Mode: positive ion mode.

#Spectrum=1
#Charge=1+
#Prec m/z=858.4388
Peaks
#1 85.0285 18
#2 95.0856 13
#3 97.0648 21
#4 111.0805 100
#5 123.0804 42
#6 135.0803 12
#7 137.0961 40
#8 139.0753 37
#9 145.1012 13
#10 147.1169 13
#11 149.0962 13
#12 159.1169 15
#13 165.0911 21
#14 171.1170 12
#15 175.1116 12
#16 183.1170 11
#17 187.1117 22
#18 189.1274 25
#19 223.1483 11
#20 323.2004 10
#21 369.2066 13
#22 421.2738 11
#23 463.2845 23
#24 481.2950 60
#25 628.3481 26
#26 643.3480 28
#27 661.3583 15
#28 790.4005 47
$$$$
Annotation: Small ions: 171.1170 C13H15+, 159.1169 C12H15+, 149.0962 C10H13O+, 147.1169 C11H15+, 145.1012 C11H13+, 137.0961 C9H13O+, 123.0804 C8H11O+, 111.0805 C7H11O+, 97.0648 C6H9O+, 95.0856 C7H11+, 85.0285 C4H5O2+. Eluted at 3.2 min.

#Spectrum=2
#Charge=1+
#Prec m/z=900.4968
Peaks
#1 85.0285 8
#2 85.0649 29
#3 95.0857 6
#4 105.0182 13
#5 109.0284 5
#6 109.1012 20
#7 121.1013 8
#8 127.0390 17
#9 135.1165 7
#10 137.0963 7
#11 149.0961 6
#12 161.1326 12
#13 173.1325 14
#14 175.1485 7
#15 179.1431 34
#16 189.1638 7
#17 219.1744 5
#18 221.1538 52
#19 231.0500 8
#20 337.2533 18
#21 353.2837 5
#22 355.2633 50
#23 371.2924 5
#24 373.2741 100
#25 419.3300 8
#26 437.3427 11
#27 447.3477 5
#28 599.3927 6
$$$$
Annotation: Ion C45H74NO17+, likely [M+NH4]+ of C45H70O17; structure open. (p = 0.86). Eluted at 3.3 min.
Peaks:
- 85.0285 C4H5O2+
- 85.0649 C5H9O+
- 95.0857 C7H11+
- 105.0182 C3H5O4+
- 109.0284 C6H5O2+
- 109.1012 C8H13+
- 127.0390 C6H7O3+
- 135.1165 C10H15+
- 137.0963 C9H13O+
- 149.0961 C10H13O+
- 161.1326 C12H17+
- 173.1325 C13H17+
- 175.1485 C13H19+
- 179.1431 C12H19O+
- 189.1638 C14H21+
- 219.1744 C15H23O+
- 221.1538 C14H21O2+
- 231.0500 C9H11O7+
- 337.2533 C24H33O+
- 353.2837 C25H37O+
- 355.2633 C24H35O2+
- 373.2741 C24H37O3+
- 419.3300 C30H43O+
- 437.3427 C30H45O2+
- 447.3477 C28H47O4+
- 599.3927 C36H55O7+

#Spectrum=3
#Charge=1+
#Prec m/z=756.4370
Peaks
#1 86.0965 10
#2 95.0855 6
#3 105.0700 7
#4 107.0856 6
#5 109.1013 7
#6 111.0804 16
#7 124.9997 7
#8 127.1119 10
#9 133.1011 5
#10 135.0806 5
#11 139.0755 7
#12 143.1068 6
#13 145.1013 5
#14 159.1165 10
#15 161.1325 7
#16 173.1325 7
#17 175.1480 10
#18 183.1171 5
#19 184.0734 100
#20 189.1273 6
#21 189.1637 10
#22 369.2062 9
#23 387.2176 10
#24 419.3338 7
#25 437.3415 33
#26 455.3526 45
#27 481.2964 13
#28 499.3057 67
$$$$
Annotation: Small ions: 173.1325 C13H17+, 161.1325 C12H17+, 159.1165 C12H15+, 145.1013 C11H13+, 143.1068 C8H15O2+, 127.1119 C8H15O+, 111.0804 C7H11O+, 109.1013 C8H13+, 107.0856 C8H11+, 105.0700 C8H9+, 95.0855 C7H11+, 86.0965 C5H12N+. Eluted at 3.2 min.

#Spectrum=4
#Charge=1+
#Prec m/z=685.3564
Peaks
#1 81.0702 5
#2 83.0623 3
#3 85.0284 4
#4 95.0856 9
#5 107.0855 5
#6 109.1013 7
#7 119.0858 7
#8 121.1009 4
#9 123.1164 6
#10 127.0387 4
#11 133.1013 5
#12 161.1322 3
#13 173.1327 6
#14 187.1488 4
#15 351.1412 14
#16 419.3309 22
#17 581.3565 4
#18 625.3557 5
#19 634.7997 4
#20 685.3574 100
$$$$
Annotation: Ion C36H54NaO11+, likely [M+Na]+ of C36H54O11; structure open. Likely class: Steroids and steroid derivatives. (p = 0.83). Eluted at 3.3 min.
Possible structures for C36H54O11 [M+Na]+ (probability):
- PicfeltarraeninX, CC(C)C1=CC(=O)C(C)(C2C(O)CC3(C)C4CC=C5C(CC(OC6OC(CO)C(O)C(O)C6O)C(O)C5(C)C)C4(C)C(=O)CC23C)O1 (6%)
- C=C(C)CCC(=O)C(C)(O)C1C(O)CC2(C)C3CC=C4C(CC(OC5OC(CO)C(O)C(O)C5O)C(=O)C4(C)C)C3(C)C(=O)CC12C (in silico) (5%)
- something else (89%)
Peaks:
- 81.0702 C6H9+
- 85.0284 C4H5O2+
- 95.0856 C7H11+
- 107.0855 C8H11+
- 109.1013 C8H13+
- 119.0858 C9H11+
- 123.1164 C9H15+
- 127.0387 C6H7O3+
- 133.1013 C10H13+
- 161.1322 C12H17+
- 173.1327 C13H17+
- 187.1488 C14H19+
- 351.1412 C16H24NaO7+
- 419.3309 C30H43O+
- 685.3574 C36H54NaO11+ (precursor)

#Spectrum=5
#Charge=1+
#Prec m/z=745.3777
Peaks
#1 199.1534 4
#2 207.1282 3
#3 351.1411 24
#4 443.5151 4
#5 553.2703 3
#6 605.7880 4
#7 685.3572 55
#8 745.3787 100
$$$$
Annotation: Likely Arvenin II, CC(=O)OC(C)(C)CCC(=O)C(C)(O)C1C(O)CC2(C)C3CC=C4C(CC(OC5OC(CO)C(O)C(O)C5O)C(=O)C4(C)C)C3(C)C(=O)CC12C or a close isomer (C38H58O13, [M+Na]+). Likely class: Steroids and steroid derivatives. (p = 0.70). Eluted at 3.3 min.
Possible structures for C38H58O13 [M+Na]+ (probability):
- Arvenin II, CC(=O)OC(C)(C)CCC(=O)C(C)(O)C1C(O)CC2(C)C3CC=C4C(CC(OC5OC(CO)C(O)C(O)C5O)C(=O)C4(C)C)C3(C)C(=O)CC12C (24%)
- something else (76%)
Peaks:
- 351.1411 C16H24NaO7+
- 685.3572 C36H54NaO11+ (loss of C2H4O2)
- 745.3787 C38H58NaO13+ (precursor)

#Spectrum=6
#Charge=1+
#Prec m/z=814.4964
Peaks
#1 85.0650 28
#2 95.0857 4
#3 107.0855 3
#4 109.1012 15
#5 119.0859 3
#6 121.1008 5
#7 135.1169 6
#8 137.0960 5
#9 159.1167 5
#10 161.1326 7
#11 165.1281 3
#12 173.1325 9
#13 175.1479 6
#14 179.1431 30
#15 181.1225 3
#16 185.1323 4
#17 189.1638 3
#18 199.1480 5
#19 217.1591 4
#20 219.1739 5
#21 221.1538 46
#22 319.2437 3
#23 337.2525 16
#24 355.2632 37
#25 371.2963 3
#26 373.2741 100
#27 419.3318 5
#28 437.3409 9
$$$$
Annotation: Ion C42H72NO14+, likely [M+NH4]+ of C42H68O14; structure open. Another ion of the same compound would help confirm this. (p = 0.83). Eluted at 3.2 min.
Peaks:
- 85.0650 C5H9O+
- 109.1012 C8H13+
- 135.1169 C10H15+
- 137.0960 C9H13O+
- 159.1167 C12H15+
- 161.1326 C12H17+
- 173.1325 C13H17+
- 175.1479 C13H19+
- 179.1431 C12H19O+
- 199.1480 C15H19+
- 219.1739 C15H23O+
- 221.1538 C14H21O2+
- 337.2525 C24H33O+
- 355.2632 C24H35O2+
- 373.2741 C24H37O3+
- 419.3318 C30H43O+
- 437.3409 C30H45O2+

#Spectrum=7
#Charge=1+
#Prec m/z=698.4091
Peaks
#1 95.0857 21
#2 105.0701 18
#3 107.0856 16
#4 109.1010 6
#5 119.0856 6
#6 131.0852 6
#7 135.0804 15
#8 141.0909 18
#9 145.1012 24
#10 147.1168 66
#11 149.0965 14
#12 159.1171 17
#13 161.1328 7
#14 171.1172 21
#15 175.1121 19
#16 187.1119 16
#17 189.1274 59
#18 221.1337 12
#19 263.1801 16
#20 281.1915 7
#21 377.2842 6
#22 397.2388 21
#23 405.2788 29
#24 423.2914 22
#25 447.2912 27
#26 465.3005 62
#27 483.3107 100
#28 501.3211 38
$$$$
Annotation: Ion formula C36H60NO12+; adduct and structure open. (p = 0.99). Eluted at 3.3 min.
Peaks:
- 95.0857 C7H11+
- 105.0701 C8H9+
- 107.0856 C8H11+
- 109.1010 C8H13+
- 119.0856 C9H11+
- 131.0852 C10H11+
- 135.0804 C9H11O+
- 141.0909 C8H13O2+
- 145.1012 C11H13+
- 147.1168 C11H15+
- 149.0965 C10H13O+
- 159.1171 C12H15+
- 161.1328 C12H17+
- 171.1172 C13H15+
- 175.1121 C12H15O+
- 187.1119 C13H15O+
- 189.1274 C13H17O+
- 263.1801 C20H23+
- 281.1915 C20H25O+
- 377.2842 C27H37O+
- 501.3211 C30H45O6+

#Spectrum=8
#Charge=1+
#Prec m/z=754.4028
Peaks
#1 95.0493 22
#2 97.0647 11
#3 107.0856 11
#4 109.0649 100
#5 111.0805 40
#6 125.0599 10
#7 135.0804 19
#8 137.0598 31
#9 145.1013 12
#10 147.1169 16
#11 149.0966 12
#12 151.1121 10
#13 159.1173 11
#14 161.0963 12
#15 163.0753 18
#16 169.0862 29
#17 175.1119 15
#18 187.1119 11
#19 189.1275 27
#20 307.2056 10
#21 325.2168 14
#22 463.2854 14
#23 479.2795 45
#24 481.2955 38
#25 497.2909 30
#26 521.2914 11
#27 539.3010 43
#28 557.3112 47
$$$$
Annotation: Ion C38H60NO14+, likely [M+NH4]+ of C38H56O14; structure open. (p = 0.85). Eluted at 3.3 min.
Peaks:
- 95.0493 C6H7O+
- 97.0647 C6H9O+
- 107.0856 C8H11+
- 109.0649 C7H9O+
- 111.0805 C7H11O+
- 125.0599 C7H9O2+
- 135.0804 C9H11O+
- 137.0598 C8H9O2+
- 145.1013 C11H13+
- 147.1169 C11H15+
- 149.0966 C10H13O+
- 151.1121 C10H15O+
- 159.1173 C12H15+
- 161.0963 C11H13O+
- 163.0753 C10H11O2+
- 169.0862 C9H13O3+
- 175.1119 C12H15O+
- 187.1119 C13H15O+
- 189.1275 C13H17O+
- 307.2056 C22H27O+
- 325.2168 C22H29O2+
- 481.2955 C30H41O5+
- 497.2909 C30H41O6+
- 557.3112 C32H45O8+

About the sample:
Organism: Cucumis melo
MS platform: Q Exactive
This injection: treatment: Pseudomonas 1606 plus Bacillus FZB42; time: 5 days; material: root, start section
Project: bacterized roots
Keywords: Bacterized melon roots
MassIVE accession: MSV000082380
